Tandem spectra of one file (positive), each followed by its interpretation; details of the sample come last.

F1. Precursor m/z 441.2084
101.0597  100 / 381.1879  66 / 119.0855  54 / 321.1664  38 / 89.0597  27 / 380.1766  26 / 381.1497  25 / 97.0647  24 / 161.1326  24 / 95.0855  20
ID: Precursor loses C2H4O2 to 381.1879. By mass alone: 161.1326 C12H17+, 119.0855 C9H11+, 101.0597 C5H9O2+, 97.0647 C6H9O+, 95.0855 C7H11+, 89.0597 C4H9O2+. Possible markers: 89.0597 (polyethylene glycol unit). Tentative formulas, best first: C17H33N2O11+ (87% of fragment height). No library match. Eluted at 4.6 min.

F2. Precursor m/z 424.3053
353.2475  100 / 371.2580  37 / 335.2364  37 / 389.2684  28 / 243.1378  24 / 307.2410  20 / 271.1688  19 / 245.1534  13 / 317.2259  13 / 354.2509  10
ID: Tentatively 7-Ketodeoxycholic acid, CC(CCC(=O)O)C1CCC2C3C(=O)CC4CC(O)CCC4(C)C3CC(O)C12C (C24H38O5, [M+NH4]+). Class: Steroids and steroid derivatives. Estimated probability 0.65. Eluted at 4.6 min.
Fragment ions: 307.2410 = C23H31+ loss of CH11NO5; 335.2364 = C24H31O+ loss of H11NO4; 353.2475 = C24H33O2+ loss of H9NO3; 371.2580 = C24H35O3+ loss of 2 H2O + NH3; 389.2684 = C24H37O4+ loss of H2O + NH3
Ranked candidates for C24H38O5 [M+NH4]+: 7-Ketodeoxycholic acid, CC(CCC(=O)O)C1CCC2C3C(=O)CC4CC(O)CCC4(C)C3CC(O)C12C 0.65; not listed 0.35

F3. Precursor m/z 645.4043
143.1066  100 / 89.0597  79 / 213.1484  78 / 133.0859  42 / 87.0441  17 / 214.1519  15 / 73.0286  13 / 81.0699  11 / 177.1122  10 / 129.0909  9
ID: Tentatively CCCCCC(=O)OCCOCCOCCOCCOCCOCCOCCOCCOCCOCCOCCOCCO (C30H60O14, [M+H]+). Estimated probability 0.54. Eluted at 4.6 min.
Fragment ions: 73.0286 = C3H5O2+; 81.0699 = C6H9+; 87.0441 = C4H7O2+; 89.0597 = C4H9O2+; 129.0909 = C7H13O2+; 143.1066 = C8H15O2+; 177.1122 = C8H17O4+; 213.1484 = C12H21O3+
Ranked candidates for C30H60O14 [M+H]+: CCCCCC(=O)OCCOCCOCCOCCOCCOCCOCCOCCOCCOCCOCCOCCO 0.54; not listed 0.46

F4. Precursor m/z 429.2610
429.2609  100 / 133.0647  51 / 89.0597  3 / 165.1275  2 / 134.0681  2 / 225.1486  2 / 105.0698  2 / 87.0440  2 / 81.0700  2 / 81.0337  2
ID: Ion formula probably C24H38NaO5+. Estimated probability 0.51. Eluted at 4.6 min.
Fragment ions: 105.0698 = C8H9+; 133.0647 = C9H9O+; 165.1275 = C11H17O+; 225.1486 = C13H21O3+; 429.2609 = C24H38NaO5+ precursor

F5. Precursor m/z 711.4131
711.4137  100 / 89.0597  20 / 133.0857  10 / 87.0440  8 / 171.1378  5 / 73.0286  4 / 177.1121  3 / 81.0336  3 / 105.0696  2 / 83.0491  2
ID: C32H64NaO15+; most likely C32H64O15 as [M+Na]+. No structure assigned. This ion alone may not settle the call. Estimated probability 0.77. Eluted at 4.6 min.
Fragment ions: 73.0286 = C3H5O2+; 81.0336 = C5H5O+; 83.0491 = C5H7O+; 87.0440 = C4H7O2+; 89.0597 = C4H9O2+; 105.0696 = C8H9+; 171.1378 = C10H19O2+; 177.1121 = C8H17O4+; 711.4137 = C32H64NaO15+ precursor

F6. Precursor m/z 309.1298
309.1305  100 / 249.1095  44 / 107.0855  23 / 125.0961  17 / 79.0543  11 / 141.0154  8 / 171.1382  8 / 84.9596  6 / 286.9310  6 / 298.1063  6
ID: Ion formula probably C14H22NaO6+. Estimated probability 0.56. Eluted at 4.6 min.
Fragment ions: 79.0543 = C6H7+; 107.0855 = C8H11+; 125.0961 = C8H13O+ loss of C6H9NaO5; 141.0154 = C4H6NaO4+ loss of C10H16O2; 171.1382 = C10H19O2+ loss of C4H3NaO4; 249.1095 = C12H18NaO4+ loss of C2H4O2; 309.1305 = C14H22NaO6+ precursor

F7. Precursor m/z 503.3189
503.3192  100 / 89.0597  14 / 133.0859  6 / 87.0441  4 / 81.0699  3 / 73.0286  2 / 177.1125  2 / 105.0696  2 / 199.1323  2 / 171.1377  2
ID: C24H48NaO9+; most likely C24H48O9 as [M+Na]+. No structure assigned. This ion alone may not settle the call. Estimated probability 0.76. Eluted at 4.6 min.
Fragment ions: 73.0286 = C3H5O2+; 81.0699 = C6H9+; 87.0441 = C4H7O2+; 89.0597 = C4H9O2+; 105.0696 = C8H9+; 171.1377 = C10H19O2+; 177.1125 = C8H17O4+; 199.1323 = C11H19O3+; 503.3192 = C24H48NaO9+ precursor

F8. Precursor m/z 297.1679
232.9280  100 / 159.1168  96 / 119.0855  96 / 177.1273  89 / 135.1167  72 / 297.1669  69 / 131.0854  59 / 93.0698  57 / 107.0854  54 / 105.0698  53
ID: Ion formula probably C14H26NaO5+. This scan alone may not settle the call. Estimated probability 0.61. Eluted at 4.6 min.
Fragment ions: 93.0698 = C7H9+; 105.0698 = C8H9+ loss of C6H17NaO5; 107.0854 = C8H11+ loss of C6H15NaO5; 119.0855 = C9H11+ loss of C5H15NaO5; 131.0854 = C10H11+ loss of C4H15NaO5; 135.1167 = C10H15+ loss of C4H11NaO5; 159.1168 = C12H15+ loss of C2H11NaO5; 177.1273 = C12H17O+ loss of C2H9NaO4; 297.1669 = C14H26NaO5+ precursor

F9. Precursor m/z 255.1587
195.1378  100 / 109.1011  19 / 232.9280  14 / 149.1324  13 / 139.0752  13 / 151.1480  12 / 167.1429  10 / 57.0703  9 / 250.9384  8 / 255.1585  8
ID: C14H23O4+; most likely C14H22O4 as [M+H]+. No structure assigned. Estimated probability 0.88. Eluted at 4.6 min.
Fragment ions: 57.0703 = C4H9+ loss of C10H14O4; 109.1011 = C8H13+ loss of C6H10O4; 139.0752 = C8H11O2+ loss of C6H12O2; 149.1324 = C11H17+ loss of C3H6O4; 151.1480 = C11H19+ loss of C3H4O4; 167.1429 = C11H19O+ loss of C3H4O3; 195.1378 = C12H19O2+ loss of C2H4O2; 255.1585 = C14H23O4+ precursor

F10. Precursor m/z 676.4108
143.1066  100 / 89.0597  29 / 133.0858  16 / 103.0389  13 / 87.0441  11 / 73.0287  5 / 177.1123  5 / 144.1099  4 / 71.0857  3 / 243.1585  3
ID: [M+NH4]+ of C30H58O15, probably CCCCCC(=O)OCCOCCOCCOCCOCCOCCOCCOCCOCCOCCOCCOCC(=O)O. Class: Carboxylic acids and derivatives. Estimated probability 0.73. Eluted at 4.6 min.
Fragment ions: 73.0287 = C3H5O2+; 87.0441 = C4H7O2+; 89.0597 = C4H9O2+; 103.0389 = C4H7O3+ (piece *CCOCC(=O)O); 143.1066 = C8H15O2+ (piece *CCOC(=O)CCCCC); 177.1123 = C8H17O4+
Ranked candidates for C30H58O15 [M+NH4]+: CCCCCC(=O)OCCOCCOCCOCCOCCOCCOCCOCCOCCOCCOCCOCC(=O)O 0.73; not listed 0.27

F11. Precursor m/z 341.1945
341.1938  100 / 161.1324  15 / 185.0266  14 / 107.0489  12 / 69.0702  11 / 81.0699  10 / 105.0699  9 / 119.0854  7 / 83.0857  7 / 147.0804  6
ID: Ion formula probably C16H30NaO6+. The call may need more than this one scan. Estimated probability 0.50. Eluted at 4.7 min.
Fragment ions: 69.0702 = C5H9+; 81.0699 = C6H9+; 83.0857 = C6H11+; 105.0699 = C8H9+; 107.0489 = C7H7O+; 119.0854 = C9H11+; 147.0804 = C10H11O+ loss of C6H19NaO5; 161.1324 = C12H17+ loss of C4H13NaO6; 341.1938 = C16H30NaO6+ precursor

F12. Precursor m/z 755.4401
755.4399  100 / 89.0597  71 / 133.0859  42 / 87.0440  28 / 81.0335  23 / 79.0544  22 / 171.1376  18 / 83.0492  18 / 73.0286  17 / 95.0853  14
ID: C34H68NaO16+; most likely C34H68O16 as [M+Na]+. No structure assigned. This ion alone may not settle the call. Estimated probability 0.77. Eluted at 4.7 min.
Fragment ions: 73.0286 = C3H5O2+; 79.0544 = C6H7+; 81.0335 = C5H5O+; 83.0492 = C5H7O+; 87.0440 = C4H7O2+; 89.0597 = C4H9O2+; 95.0853 = C7H11+; 171.1376 = C10H19O2+; 755.4399 = C34H68NaO16+ precursor

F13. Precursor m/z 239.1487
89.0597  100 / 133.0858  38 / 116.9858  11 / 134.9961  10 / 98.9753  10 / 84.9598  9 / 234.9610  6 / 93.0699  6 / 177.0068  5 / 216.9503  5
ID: [M+H]+ of C10H22O6, probably pentaethylene glycol, OCCOCCOCCOCCOCCO. Class: Organooxygen compounds. Estimated probability 0.83. Eluted at 4.7 min.
Fragment ions: 89.0597 = C4H9O2+ (piece *CCOCCO); 93.0699 = C7H9+ loss of C3H14O6
Ranked candidates for C10H22O6 [M+H]+: pentaethylene glycol, OCCOCCOCCOCCOCCO 0.83; not listed 0.17

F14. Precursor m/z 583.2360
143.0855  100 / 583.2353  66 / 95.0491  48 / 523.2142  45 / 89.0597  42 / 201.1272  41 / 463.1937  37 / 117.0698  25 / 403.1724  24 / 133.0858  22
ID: Ion formula probably C26H40NaO13+. Estimated probability 0.74. Eluted at 4.7 min.
Fragment ions: 89.0597 = C4H9O2+; 95.0491 = C6H7O+; 117.0698 = C9H9+; 143.0855 = C11H11+; 201.1272 = C14H17O+; 403.1724 = C20H28NaO7+ loss of C6H12O6; 463.1937 = C22H32NaO9+ loss of C4H8O4; 523.2142 = C24H36NaO11+ loss of C2H4O2; 583.2353 = C26H40NaO13+ precursor

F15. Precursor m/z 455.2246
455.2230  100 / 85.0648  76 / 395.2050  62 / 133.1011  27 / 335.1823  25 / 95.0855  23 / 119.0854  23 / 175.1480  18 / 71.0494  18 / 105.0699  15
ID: C21H36NaO9+; most likely C21H36O9 as [M+Na]+. No structure assigned. Estimated probability 0.78. Eluted at 4.7 min.
Fragment ions: 71.0494 = C4H7O+; 85.0648 = C5H9O+; 95.0855 = C7H11+; 105.0699 = C8H9+; 119.0854 = C9H11+; 175.1480 = C13H19+; 335.1823 = C17H28NaO5+ loss of C4H8O4; 395.2050 = C19H32NaO7+ loss of C2H4O2; 455.2230 = C21H36NaO9+ precursor

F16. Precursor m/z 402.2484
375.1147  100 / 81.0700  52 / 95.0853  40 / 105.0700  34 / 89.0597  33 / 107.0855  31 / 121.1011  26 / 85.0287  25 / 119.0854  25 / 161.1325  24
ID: Ion formula probably C20H36NO7+. This ion alone may not settle the call. Estimated probability 0.75. Eluted at 4.7 min.
Fragment ions: 81.0700 = C6H9+; 85.0287 = C4H5O2+; 89.0597 = C4H9O2+; 95.0853 = C7H11+; 105.0700 = C8H9+; 107.0855 = C8H11+; 119.0854 = C9H11+; 121.1011 = C9H13+; 161.1325 = C12H17+

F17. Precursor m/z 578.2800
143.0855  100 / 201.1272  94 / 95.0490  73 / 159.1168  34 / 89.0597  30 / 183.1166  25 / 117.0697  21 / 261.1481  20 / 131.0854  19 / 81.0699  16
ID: C26H44NO13+; most likely C26H40O13 as [M+NH4]+. No structure assigned. Estimated probability 0.87. Eluted at 4.7 min.
Fragment ions: 81.0699 = C6H9+; 89.0597 = C4H9O2+; 95.0490 = C6H7O+; 117.0697 = C9H9+; 131.0854 = C10H11+; 143.0855 = C11H11+; 159.1168 = C12H15+; 183.1166 = C14H15+; 201.1272 = C14H17O+; 261.1481 = C16H21O3+

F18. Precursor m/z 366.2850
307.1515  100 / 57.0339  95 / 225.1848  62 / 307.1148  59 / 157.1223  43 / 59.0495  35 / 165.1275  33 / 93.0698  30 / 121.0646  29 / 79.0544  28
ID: C18H40NO6+; most likely C18H36O6 as [M+NH4]+. No structure assigned. Estimated probability 0.89. Eluted at 4.7 min.
Fragment ions: 57.0339 = C3H5O+; 59.0495 = C3H7O+; 79.0544 = C6H7+; 93.0698 = C7H9+; 121.0646 = C8H9O+; 157.1223 = C9H17O2+; 165.1275 = C11H17O+
Ranked candidates for C18H36O6 [M+NH4]+: 1,5,9,13,17,21-hexaoxacyclotetracosane, C1COCCCOCCCOCCCOCCCOCCCOC1 0.08; CC1COC(C)COC(C)COC(C)COC(C)COC(C)CO1 0.06; C=CCOCC(C)OCC(C)OCC(C)OCC(C)OCC(C)O 0.04; not listed 0.82

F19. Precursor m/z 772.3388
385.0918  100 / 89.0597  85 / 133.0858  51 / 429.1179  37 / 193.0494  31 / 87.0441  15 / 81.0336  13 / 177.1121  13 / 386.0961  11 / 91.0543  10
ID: Ion formula probably C36H54NO17+. Estimated probability 0.59. Eluted at 4.7 min.
Fragment ions: 81.0336 = C5H5O+; 87.0441 = C4H7O2+; 89.0597 = C4H9O2+; 91.0543 = C7H7+; 177.1121 = C8H17O4+; 193.0494 = C10H9O4+; 385.0918 = C20H17O8+
Ranked candidates for C36H50O17 [M+NH4]+: O=C(OCCOCCOCCOCCO)c1ccc(C(=O)OCCOCCOC(=O)c2ccc(C(=O)OCCOCCOCCOCCO)cc2)cc1 (in silico) 0.10; not listed 0.90

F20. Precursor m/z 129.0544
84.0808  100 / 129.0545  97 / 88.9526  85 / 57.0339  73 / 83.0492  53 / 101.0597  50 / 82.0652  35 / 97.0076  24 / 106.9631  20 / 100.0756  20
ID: Precursor loses CO to 101.0597, CH2O2 to 83.0492. By mass alone: 101.0597 C5H9O2+, 83.0492 C5H7O+, 57.0339 C3H5O+. No formula scored well. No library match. Eluted at 4.7 min.

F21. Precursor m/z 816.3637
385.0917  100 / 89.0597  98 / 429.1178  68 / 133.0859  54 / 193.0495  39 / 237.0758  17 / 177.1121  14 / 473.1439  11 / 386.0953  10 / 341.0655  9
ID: C38H58NO18+; most likely C38H54O18 as [M+NH4]+. No structure assigned. Estimated probability 0.78. Eluted at 4.7 min.
Fragment ions: 89.0597 = C4H9O2+; 177.1121 = C8H17O4+; 193.0495 = C10H9O4+; 237.0758 = C12H13O5+; 341.0655 = C18H13O7+; 385.0917 = C20H17O8+; 429.1178 = C22H21O9+

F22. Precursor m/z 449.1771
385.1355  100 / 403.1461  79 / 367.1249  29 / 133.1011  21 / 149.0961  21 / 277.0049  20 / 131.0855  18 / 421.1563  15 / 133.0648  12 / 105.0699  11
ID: By mass alone: 149.0961 C10H13O+, 131.0855 C10H11+, 105.0699 C8H9+. Tentative formulas, best first: C18H29N2O11+ (88% of fragment height). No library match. Eluted at 4.7 min.

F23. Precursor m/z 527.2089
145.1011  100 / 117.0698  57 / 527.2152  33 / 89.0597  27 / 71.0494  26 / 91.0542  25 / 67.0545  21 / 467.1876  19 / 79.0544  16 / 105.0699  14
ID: Precursor loses C2H4O2 to 467.1876. By mass alone: 145.1011 C11H13+, 117.0698 C9H9+, 105.0699 C8H9+, 91.0542 C7H7+, 89.0597 C4H9O2+, 79.0544 C6H7+, 71.0494 C4H7O+, 67.0545 C5H7+. Possible markers: 91.0542 (benzyl or tropylium), 89.0597 (polyethylene glycol unit). Tentative formulas, best first: C20H35N2O14+ (92% of fragment height). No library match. Eluted at 4.8 min.

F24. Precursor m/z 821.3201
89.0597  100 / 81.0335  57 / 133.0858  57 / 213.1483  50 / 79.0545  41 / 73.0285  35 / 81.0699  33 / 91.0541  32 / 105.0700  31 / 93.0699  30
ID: C38H54NaO18+; most likely C38H54O18 as [M+Na]+. No structure assigned. This ion alone may not settle the call. Estimated probability 0.72. Eluted at 4.8 min.
Fragment ions: 73.0285 = C3H5O2+; 79.0545 = C6H7+; 81.0335 = C5H5O+; 81.0699 = C6H9+; 89.0597 = C4H9O2+; 91.0541 = C7H7+; 93.0699 = C7H9+; 105.0700 = C8H9+; 213.1483 = C12H21O3+

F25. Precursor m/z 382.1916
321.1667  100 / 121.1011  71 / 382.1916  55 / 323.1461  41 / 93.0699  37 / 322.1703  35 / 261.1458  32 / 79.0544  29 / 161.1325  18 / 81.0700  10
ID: C18H30NaO7+; most likely C18H30O7 as [M+Na]+. No structure assigned. The selected precursor is its M+1 isotope peak. Estimated probability 0.92. Eluted at 4.8 min.

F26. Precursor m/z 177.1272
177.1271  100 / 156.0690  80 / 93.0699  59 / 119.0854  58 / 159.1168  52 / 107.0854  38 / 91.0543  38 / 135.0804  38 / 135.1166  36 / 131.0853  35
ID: Ion formula C12H17O+; adduct and structure open. Estimated probability 1.00. Eluted at 4.8 min.
Fragment ions: 91.0543 = C7H7+ loss of C5H10O; 93.0699 = C7H9+ loss of C5H8O; 107.0854 = C8H11+ loss of C4H6O; 119.0854 = C9H11+ loss of C3H6O; 131.0853 = C10H11+ loss of C2H6O; 135.0804 = C9H11O+ loss of C3H6; 135.1166 = C10H15+ loss of C2H2O; 159.1168 = C12H15+ loss of H2O; 177.1271 = C12H17O+ precursor

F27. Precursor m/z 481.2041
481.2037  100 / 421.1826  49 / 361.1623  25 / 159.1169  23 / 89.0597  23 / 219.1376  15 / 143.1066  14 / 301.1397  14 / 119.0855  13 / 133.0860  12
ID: C22H34NaO10+; most likely C22H34O10 as [M+Na]+. No structure assigned. Estimated probability 0.82. Eluted at 4.8 min.
Fragment ions: 89.0597 = C4H9O2+; 119.0855 = C9H11+; 143.1066 = C8H15O2+; 159.1169 = C12H15+; 219.1376 = C14H19O2+; 361.1623 = C18H26NaO6+ loss of C4H8O4; 421.1826 = C20H30NaO8+ loss of C2H4O2; 481.2037 = C22H34NaO10+ precursor

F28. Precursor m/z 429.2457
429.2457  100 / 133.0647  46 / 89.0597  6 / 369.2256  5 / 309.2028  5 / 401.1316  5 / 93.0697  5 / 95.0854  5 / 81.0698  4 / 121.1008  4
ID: Precursor loses C2H4O2 to 369.2256. By mass alone: 121.1008 C9H13+, 95.0854 C7H11+, 93.0697 C7H9+, 89.0597 C4H9O2+, 81.0698 C6H9+. No formula scored well. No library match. Eluted at 4.8 min.

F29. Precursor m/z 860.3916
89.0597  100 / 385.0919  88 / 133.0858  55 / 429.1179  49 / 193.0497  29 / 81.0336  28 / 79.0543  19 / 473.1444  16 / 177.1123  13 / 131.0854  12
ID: C40H62NO19+; most likely C40H58O19 as [M+NH4]+. No structure assigned. Estimated probability 0.79. Eluted at 4.8 min.
Fragment ions: 79.0543 = C6H7+; 81.0336 = C5H5O+; 89.0597 = C4H9O2+; 131.0854 = C10H11+; 177.1123 = C8H17O4+; 193.0497 = C10H9O4+; 385.0919 = C20H17O8+; 429.1179 = C22H21O9+; 473.1444 = C24H25O10+

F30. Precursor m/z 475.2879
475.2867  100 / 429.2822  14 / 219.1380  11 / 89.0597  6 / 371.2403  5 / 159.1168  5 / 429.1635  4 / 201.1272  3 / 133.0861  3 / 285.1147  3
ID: Ion formula probably C28H43O4S+. This scan alone may not settle the call. Estimated probability 0.80. Eluted at 4.8 min.
Fragment ions: 159.1168 = C12H15+; 201.1272 = C14H17O+; 219.1380 = C14H19O2+; 285.1147 = C14H21O4S+ loss of C14H22; 371.2403 = C24H35OS+ loss of C4H8O3; 429.2822 = C27H41O2S+ loss of CH2O2; 475.2867 = C28H43O4S+ precursor

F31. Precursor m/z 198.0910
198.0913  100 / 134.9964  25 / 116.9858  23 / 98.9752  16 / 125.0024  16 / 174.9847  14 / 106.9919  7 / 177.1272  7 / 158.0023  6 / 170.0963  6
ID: Probably not a sample metabolite as such: calcium adduct ion, CaC7H16N3O+. Estimated probability 0.51. Eluted at 4.8 min.

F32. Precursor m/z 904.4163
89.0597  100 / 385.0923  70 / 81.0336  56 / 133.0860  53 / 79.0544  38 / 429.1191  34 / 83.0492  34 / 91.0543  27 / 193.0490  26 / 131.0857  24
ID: Ion formula probably C42H66NO20+. Estimated probability 0.68. Eluted at 4.8 min.
Fragment ions: 79.0544 = C6H7+; 81.0336 = C5H5O+; 83.0492 = C5H7O+; 89.0597 = C4H9O2+; 91.0543 = C7H7+; 131.0857 = C10H11+; 193.0490 = C10H9O4+; 385.0923 = C20H17O8+; 429.1191 = C22H21O9+

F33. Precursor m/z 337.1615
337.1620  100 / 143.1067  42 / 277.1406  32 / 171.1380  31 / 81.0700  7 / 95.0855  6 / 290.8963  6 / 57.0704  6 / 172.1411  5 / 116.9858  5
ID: C16H26NaO6+; most likely C16H26O6 as [M+Na]+. No structure assigned. Estimated probability 0.90. Eluted at 4.8 min.
Fragment ions: 57.0704 = C4H9+; 81.0700 = C6H9+; 95.0855 = C7H11+; 143.1067 = C8H15O2+ loss of C8H11NaO4; 171.1380 = C10H19O2+ loss of C6H7NaO4; 277.1406 = C14H22NaO4+ loss of C2H4O2; 337.1620 = C16H26NaO6+ precursor

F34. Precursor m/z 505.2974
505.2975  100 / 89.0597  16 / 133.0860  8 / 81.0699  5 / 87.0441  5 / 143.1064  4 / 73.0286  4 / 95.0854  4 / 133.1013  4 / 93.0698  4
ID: By mass alone: 143.1064 C8H15O2+, 95.0854 C7H11+, 93.0698 C7H9+, 89.0597 C4H9O2+, 87.0441 C4H7O2+, 81.0699 C6H9+, 73.0286 C3H5O2+. Possible markers: 89.0597 (polyethylene glycol unit). No formula scored well. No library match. Eluted at 4.8 min.

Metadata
Species: Homo sapiens
Mass spectrometer: Q Exactive
Study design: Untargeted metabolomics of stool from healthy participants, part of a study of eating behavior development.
Run details: method: C18 RP-UHPLC, Q Exactive, positive mode; material: stool; extract: ethanol-water (9:1); clinical group: healthy
Project: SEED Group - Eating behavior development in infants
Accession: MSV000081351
